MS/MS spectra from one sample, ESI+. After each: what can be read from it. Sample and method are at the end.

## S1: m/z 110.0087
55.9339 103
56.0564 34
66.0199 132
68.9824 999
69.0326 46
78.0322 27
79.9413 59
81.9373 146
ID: Reads as inorganic or metal-containing ion.

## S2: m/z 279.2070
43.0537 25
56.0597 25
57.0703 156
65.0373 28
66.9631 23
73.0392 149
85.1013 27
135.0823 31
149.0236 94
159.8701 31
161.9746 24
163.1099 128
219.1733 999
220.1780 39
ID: Ion formula probably C16H27N2O2+. The call may need more than this one scan.
Ranked candidates for C16H26N2O2 [M+H]+: CN(Cc1cc(C(C)(C)C)c(O)c(C(C)(C)C)c1)N=O (in silico) 12%; (3,5-ditert-butyl-4-hydroxyphenyl)methylurea, CC(C)(C)c1cc(CNC(N)=O)cc(C(C)(C)C)c1O 8%; other 80%
Peak formulas, by exact mass: 57.0703 C4H9+; 73.0392 C2H5N2O+; 219.1733 C15H23O+

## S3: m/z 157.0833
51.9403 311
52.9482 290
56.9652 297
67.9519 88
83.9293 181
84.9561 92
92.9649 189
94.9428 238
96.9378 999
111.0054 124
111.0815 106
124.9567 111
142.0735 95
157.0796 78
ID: Reads as inorganic or metal-containing ion.

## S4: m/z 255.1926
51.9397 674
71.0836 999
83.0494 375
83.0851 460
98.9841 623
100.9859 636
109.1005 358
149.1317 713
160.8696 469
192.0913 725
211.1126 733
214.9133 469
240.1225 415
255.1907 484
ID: The ion is C13H28NaO3+. Another ion of the same compound would help confirm this. Some main peaks are unassigned, so the spectrum may be mixed.

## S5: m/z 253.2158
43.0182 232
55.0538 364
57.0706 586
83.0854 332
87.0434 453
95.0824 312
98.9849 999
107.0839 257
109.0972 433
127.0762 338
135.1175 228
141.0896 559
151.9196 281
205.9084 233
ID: Ion formula probably C16H29O2+. Some main peaks are unassigned, so the spectrum may be mixed.

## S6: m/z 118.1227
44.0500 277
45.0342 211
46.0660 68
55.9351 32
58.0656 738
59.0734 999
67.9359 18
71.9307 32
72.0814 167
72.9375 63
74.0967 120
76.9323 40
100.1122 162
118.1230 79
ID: [M+H]+ of C6H15NO, probably N,N-Diethylethanolamine, CCN(CC)CCO. Likely class: Organonitrogen compounds.
Ranked candidates for C6H15NO [M+H]+: N,N-Diethylethanolamine, CCN(CC)CCO 80%; other 20%
Peak formulas, by exact mass: 44.0500 C2H6N+; 45.0342 C2H5O+; 46.0660 C2H8N+; 58.0656 C3H8N+; 72.0814 C4H10N+; 74.0967 C4H12N+; 100.1122 C6H14N+; 118.1230 C6H16NO+ precursor

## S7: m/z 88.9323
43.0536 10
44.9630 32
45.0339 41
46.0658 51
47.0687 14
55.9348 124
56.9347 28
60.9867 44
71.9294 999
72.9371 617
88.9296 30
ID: Reads as inorganic or metal-containing ion.

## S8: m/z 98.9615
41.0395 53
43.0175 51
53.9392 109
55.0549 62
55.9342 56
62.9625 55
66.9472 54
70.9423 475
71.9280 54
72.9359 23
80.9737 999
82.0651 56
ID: Reads as inorganic or metal-containing ion.

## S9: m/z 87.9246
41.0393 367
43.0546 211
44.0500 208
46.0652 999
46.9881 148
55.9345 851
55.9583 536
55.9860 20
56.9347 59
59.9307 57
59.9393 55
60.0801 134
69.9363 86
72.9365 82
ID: No confident match or formula.

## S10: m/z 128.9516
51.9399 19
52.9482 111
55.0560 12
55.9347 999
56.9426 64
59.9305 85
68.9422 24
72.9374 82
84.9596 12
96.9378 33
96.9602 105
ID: Reads as inorganic or metal-containing ion.

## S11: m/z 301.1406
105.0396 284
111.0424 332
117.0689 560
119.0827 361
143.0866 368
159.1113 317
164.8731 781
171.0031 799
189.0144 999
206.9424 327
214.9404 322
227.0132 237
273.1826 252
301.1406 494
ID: Ion formula probably C16H22NaO4+. Some main peaks are unassigned, so the spectrum may be mixed.

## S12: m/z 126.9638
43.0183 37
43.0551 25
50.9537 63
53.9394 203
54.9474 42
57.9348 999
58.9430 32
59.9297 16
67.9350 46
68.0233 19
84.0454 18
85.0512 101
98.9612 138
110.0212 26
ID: Reads as inorganic or metal-containing ion.

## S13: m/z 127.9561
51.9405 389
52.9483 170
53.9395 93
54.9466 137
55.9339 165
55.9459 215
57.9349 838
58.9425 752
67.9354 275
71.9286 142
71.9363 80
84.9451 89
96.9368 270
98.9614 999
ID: Reads as inorganic or metal-containing ion.

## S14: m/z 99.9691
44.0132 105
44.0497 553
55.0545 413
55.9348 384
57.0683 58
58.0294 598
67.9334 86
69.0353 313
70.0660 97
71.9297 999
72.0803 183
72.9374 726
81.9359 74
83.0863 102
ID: Unknown.

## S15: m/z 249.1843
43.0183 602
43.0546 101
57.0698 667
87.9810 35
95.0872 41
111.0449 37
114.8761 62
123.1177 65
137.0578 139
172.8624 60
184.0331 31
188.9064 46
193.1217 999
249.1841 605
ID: Neutral losses: C4H8 to 193.1217. Formula candidates: C16H25O2+ (score 0.59, explains 48%). If C16H25O2+: main product ions: 193.1217 C12H17O2+, 57.0698 C4H9+, 43.0546 C3H7+, 43.0183 C2H3O+.

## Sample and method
Organism or sample type: Homo sapiens
Instrument: 6545 Q-TOF LC/MS
Study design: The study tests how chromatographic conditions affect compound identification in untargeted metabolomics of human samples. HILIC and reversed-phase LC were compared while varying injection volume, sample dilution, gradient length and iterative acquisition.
Dataset: Metabolomics Workbench ST001753 - GNPS Modifying Chromatography Conditions for Improved Unknown Feature Identification in Untargeted Metabolomics
